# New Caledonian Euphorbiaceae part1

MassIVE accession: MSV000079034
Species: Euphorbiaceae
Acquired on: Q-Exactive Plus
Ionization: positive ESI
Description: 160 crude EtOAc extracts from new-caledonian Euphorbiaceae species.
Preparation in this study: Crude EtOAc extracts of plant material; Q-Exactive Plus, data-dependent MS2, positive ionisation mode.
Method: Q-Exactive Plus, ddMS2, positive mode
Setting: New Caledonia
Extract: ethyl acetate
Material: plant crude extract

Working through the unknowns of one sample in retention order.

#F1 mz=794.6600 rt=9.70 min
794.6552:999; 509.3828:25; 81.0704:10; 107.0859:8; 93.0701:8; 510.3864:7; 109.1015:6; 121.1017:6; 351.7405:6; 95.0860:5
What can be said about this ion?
Small ions: 121.1017 C9H13+, 109.1015 C8H13+, 107.0859 C8H11+, 95.0860 C7H11+, 93.0701 C7H9+, 81.0704 C6H9+.

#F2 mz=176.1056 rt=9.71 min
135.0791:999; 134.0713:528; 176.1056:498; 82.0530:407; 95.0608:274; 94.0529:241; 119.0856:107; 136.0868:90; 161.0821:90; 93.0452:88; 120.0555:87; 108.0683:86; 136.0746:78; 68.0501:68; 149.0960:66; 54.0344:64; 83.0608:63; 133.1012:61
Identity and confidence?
Small ions: 161.0821 C8H9N4+, 149.0960 C10H13O+, 136.0868 C7H10N3+, 134.0713 C7H8N3+, 133.1012 C10H13+, 120.0555 C6H6N3+, 119.0856 C9H11+.

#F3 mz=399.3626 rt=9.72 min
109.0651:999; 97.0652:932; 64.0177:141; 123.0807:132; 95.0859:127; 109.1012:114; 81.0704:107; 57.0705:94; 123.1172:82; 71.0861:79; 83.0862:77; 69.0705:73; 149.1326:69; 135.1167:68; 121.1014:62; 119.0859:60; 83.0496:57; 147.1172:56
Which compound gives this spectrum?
Small ions: 149.1326 C11H17+, 147.1172 C11H15+, 135.1167 C10H15+, 123.1172 C9H15+, 123.0807 C8H11O+, 121.1014 C9H13+, 119.0859 C9H11+, 109.1012 C8H13+, 109.0651 C7H9O+, 97.0652 C6H9O+, 95.0859 C7H11+, 83.0496 C5H7O+, 81.0704 C6H9+.

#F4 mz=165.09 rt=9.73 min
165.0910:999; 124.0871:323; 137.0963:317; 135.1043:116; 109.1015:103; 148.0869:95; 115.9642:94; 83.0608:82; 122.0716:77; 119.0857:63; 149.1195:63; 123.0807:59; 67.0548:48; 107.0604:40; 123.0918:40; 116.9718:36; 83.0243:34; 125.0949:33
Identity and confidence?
Small ions: 148.0869 C8H10N3+, 137.0963 C9H13O+, 124.0871 C6H10N3+, 123.0918 C7H11N2+, 123.0807 C8H11O+, 122.0716 C6H8N3+, 119.0857 C9H11+, 109.1015 C8H13+, 107.0604 C6H7N2+.

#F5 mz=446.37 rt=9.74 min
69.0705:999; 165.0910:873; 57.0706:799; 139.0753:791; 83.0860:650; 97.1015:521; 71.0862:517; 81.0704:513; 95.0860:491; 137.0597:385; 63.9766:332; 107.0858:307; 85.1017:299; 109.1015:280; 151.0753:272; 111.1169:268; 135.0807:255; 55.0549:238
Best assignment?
Small ions: 137.0597 C8H9O2+, 135.0807 C9H11O+, 111.1169 C8H15+, 109.1015 C8H13+, 107.0858 C8H11+, 97.1015 C7H13+, 95.0860 C7H11+, 85.1017 C6H13+, 83.0860 C6H11+, 81.0704 C6H9+.

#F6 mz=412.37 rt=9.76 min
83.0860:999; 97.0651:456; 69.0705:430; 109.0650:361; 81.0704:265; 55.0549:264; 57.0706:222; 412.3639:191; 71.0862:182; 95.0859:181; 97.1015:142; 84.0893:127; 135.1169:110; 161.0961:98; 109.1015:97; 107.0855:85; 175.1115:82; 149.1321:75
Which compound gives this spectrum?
Small ions: 149.1321 C11H17+, 135.1169 C10H15+, 109.1015 C8H13+, 109.0650 C7H9O+, 107.0855 C8H11+, 97.1015 C7H13+, 97.0651 C6H9O+, 95.0859 C7H11+, 83.0860 C6H11+, 81.0704 C6H9+.

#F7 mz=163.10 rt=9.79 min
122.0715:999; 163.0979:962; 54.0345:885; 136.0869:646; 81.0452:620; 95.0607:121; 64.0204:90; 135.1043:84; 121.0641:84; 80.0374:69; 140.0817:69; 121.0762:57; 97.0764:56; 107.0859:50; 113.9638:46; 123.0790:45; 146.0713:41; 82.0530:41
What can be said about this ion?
Small ions: 121.0762 C7H9N2+, 107.0859 C8H11+, 95.0607 C5H7N2+, 81.0452 C4H5N2+.

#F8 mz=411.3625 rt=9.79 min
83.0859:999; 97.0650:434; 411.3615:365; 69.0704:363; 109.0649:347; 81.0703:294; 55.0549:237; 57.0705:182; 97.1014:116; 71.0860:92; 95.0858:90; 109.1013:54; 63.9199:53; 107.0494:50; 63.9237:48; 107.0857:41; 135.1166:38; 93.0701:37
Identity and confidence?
Small ions: 109.1013 C8H13+, 109.0649 C7H9O+, 107.0494 C7H7O+, 97.1014 C7H13+, 97.0650 C6H9O+, 95.0858 C7H11+, 83.0859 C6H11+, 81.0703 C6H9+, 71.0860 C5H11+, 69.0704 C5H9+.

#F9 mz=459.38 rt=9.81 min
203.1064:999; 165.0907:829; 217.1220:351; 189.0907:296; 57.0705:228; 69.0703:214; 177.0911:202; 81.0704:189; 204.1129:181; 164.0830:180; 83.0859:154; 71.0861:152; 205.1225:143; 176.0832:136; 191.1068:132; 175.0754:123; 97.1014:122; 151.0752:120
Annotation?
Small ions: 97.1014 C7H13+, 83.0859 C6H11+, 71.0861 C5H11+, 69.0703 C5H9+.

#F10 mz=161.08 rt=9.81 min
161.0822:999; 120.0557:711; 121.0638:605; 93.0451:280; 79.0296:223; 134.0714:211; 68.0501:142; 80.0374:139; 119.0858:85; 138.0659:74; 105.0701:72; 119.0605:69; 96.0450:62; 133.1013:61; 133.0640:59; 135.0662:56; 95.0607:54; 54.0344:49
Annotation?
Small ions: 135.0662 C6H7N4+, 95.0607 C5H7N2+, 93.0451 C5H5N2+, 79.0296 C4H3N2+.

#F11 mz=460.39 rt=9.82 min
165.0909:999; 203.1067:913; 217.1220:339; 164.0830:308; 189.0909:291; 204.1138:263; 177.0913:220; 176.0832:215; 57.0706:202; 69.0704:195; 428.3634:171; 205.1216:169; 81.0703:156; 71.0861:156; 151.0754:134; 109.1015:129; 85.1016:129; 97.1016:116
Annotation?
Small ions: 151.0754 C9H11O2+, 109.1015 C8H13+, 97.1016 C7H13+, 85.1016 C6H13+, 81.0703 C6H9+, 71.0861 C5H11+, 69.0704 C5H9+.

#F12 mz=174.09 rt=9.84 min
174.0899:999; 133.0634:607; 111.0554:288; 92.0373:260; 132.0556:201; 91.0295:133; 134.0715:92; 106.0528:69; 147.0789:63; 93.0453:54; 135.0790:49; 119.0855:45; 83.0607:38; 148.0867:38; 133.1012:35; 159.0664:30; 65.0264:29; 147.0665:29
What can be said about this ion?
Small ions: 134.0715 C7H8N3+, 132.0556 C7H6N3+, 119.0855 C9H11+.

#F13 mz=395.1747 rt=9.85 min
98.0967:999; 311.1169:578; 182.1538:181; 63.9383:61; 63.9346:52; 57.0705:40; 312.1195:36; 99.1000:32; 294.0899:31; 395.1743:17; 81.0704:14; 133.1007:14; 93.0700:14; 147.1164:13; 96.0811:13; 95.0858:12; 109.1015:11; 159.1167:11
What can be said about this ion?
Small ions: 98.0967 C6H12N+.

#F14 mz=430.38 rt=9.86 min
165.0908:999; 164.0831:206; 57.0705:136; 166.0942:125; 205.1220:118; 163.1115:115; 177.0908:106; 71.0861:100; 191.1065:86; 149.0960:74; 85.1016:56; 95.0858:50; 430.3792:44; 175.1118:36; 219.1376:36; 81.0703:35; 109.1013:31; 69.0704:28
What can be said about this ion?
Small ions: 163.1115 C11H15O+, 149.0960 C10H13O+, 95.0858 C7H11+, 85.1016 C6H13+.

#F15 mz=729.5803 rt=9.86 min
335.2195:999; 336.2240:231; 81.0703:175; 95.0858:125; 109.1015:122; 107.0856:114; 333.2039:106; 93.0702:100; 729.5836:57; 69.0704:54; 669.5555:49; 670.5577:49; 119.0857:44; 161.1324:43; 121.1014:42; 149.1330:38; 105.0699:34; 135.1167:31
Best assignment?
Small ions: 109.1015 C8H13+, 107.0856 C8H11+, 95.0858 C7H11+, 93.0702 C7H9+, 81.0703 C6H9+, 69.0704 C5H9+.

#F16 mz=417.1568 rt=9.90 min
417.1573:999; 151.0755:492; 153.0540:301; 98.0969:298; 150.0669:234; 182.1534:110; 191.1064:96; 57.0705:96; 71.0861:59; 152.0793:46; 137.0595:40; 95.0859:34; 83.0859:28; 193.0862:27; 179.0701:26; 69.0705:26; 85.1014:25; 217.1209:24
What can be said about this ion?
Small ions: 151.0755 C9H11O2+, 98.0969 C6H12N+, 95.0859 C7H11+, 85.1014 C6H13+, 83.0859 C6H11+, 71.0861 C5H11+.

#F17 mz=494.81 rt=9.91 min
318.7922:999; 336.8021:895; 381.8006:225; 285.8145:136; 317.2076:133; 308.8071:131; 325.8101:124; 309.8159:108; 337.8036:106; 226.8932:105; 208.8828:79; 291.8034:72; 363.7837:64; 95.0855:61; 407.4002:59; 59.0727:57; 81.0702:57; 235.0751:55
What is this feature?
Reads as inorganic or metal-containing ion.

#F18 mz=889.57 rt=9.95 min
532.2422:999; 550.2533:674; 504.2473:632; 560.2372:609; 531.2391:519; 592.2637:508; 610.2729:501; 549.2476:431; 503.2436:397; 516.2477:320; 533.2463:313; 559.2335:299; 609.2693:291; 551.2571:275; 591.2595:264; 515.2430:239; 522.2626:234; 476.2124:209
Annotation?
Unassigned.

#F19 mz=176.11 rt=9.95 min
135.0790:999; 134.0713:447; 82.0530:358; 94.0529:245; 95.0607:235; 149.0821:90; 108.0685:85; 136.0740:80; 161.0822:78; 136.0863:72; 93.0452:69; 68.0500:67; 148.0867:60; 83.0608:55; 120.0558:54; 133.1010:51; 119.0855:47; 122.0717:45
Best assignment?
Not annotated.

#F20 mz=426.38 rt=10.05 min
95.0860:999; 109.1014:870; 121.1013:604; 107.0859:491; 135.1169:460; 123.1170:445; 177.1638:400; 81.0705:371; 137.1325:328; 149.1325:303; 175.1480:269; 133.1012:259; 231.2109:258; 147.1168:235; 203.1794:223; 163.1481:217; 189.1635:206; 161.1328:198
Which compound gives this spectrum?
Small ions: 163.1481 C12H19+, 161.1328 C12H17+, 149.1325 C11H17+, 147.1168 C11H15+, 137.1325 C10H17+, 135.1169 C10H15+, 133.1012 C10H13+, 123.1170 C9H15+, 121.1013 C9H13+, 109.1014 C8H13+, 107.0859 C8H11+, 95.0860 C7H11+.

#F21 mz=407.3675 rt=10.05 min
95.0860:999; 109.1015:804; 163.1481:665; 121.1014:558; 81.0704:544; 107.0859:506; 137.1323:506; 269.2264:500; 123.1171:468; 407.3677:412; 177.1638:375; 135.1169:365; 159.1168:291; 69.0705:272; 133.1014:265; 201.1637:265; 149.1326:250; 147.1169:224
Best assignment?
Small ions: 163.1481 C12H19+, 159.1168 C12H15+, 149.1326 C11H17+, 147.1169 C11H15+, 137.1323 C10H17+, 135.1169 C10H15+, 133.1014 C10H13+, 123.1171 C9H15+, 121.1014 C9H13+, 109.1015 C8H13+, 107.0859 C8H11+, 95.0860 C7H11+.

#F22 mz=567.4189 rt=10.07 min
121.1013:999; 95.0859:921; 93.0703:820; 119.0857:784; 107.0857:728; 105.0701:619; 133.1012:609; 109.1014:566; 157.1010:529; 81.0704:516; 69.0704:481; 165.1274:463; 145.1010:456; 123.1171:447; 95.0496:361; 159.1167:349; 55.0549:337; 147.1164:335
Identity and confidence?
Small ions: 165.1274 C11H17O+, 159.1167 C12H15+, 157.1010 C12H13+, 145.1010 C11H13+, 133.1012 C10H13+, 123.1171 C9H15+, 121.1013 C9H13+, 119.0857 C9H11+, 109.1014 C8H13+, 107.0857 C8H11+, 105.0701 C8H9+, 95.0859 C7H11+, 95.0496 C6H7O+, 93.0703 C7H9+, 81.0704 C6H9+.

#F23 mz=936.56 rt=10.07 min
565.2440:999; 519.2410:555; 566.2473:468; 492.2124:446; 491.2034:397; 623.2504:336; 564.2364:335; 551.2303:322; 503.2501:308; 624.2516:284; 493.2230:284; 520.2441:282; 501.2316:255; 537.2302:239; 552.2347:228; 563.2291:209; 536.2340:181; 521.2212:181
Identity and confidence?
Unassigned.

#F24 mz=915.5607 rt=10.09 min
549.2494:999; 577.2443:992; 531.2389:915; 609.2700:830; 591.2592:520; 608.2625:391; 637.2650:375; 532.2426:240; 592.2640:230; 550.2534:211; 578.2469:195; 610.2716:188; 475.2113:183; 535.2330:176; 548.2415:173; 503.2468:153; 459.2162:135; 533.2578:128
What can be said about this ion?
Unknown.

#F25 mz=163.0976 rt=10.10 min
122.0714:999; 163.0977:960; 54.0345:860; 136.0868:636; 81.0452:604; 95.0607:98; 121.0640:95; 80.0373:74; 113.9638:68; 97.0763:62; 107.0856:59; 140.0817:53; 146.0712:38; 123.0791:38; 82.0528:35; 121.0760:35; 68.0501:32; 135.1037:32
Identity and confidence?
Small ions: 136.0868 C7H10N3+, 122.0714 C6H8N3+, 107.0856 C8H11+, 97.0763 C5H9N2+, 95.0607 C5H7N2+, 81.0452 C4H5N2+.
